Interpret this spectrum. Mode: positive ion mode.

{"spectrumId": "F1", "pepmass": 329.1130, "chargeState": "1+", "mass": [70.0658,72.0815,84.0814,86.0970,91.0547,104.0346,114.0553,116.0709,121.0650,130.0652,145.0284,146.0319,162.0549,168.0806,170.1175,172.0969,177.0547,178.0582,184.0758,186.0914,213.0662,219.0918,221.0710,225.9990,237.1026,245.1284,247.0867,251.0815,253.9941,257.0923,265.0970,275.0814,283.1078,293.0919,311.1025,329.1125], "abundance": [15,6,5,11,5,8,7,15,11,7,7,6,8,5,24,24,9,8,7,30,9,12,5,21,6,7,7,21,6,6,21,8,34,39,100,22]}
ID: Ion formula probably C17H17N2O5+. This scan alone may not settle the call. (p = 0.73). Eluted at 574 s.
Peak formulas, by exact mass: 329.1125 C17H17N2O5+ precursor; 311.1025 C17H15N2O4+ (loss of H2O); 293.0919 C17H13N2O3+ (loss of 2 H2O); 283.1078 C16H15N2O3+ (loss of CH2O2); 275.0814 C17H11N2O2+ (loss of 3 H2O); 265.0970 C16H13N2O2+ (loss of CH2O2 + H2O); 257.0923 C14H13N2O3+ (loss of C3H4O2); 251.0815 C15H11N2O2+ (loss of C2H6O3); 247.0867 C16H11N2O+ (loss of CH6O4); 245.1284 C14H17N2O2+ (loss of C3O3); 237.1026 C15H13N2O+ (loss of C2H4O4); 221.0710 C14H9N2O+; 219.0918 C15H11N2+; 213.0662 C12H9N2O2+; 186.0914 C12H12NO+; 184.0758 C12H10NO+; 177.0547 C10H9O3+; 168.0806 C12H10N+; 162.0549 C9H8NO2+; 145.0284 C9H5O2+; 130.0652 C9H8N+; 121.0650 C8H9O+; 116.0709 C5H10NO2+; 114.0553 C5H8NO2+; 104.0346 C3H6NO3+; 91.0547 C7H7+; 84.0814 C5H10N+; 72.0815 C4H10N+; 70.0658 C4H8N+

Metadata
Organism listed for the study: Streptomyces
Mass spectrometer: Q Exactive
Study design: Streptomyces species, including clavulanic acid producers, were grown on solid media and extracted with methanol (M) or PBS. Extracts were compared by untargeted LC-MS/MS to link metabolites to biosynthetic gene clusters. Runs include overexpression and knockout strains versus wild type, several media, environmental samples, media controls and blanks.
Extract: methanol
Genotype: wild type
Dataset: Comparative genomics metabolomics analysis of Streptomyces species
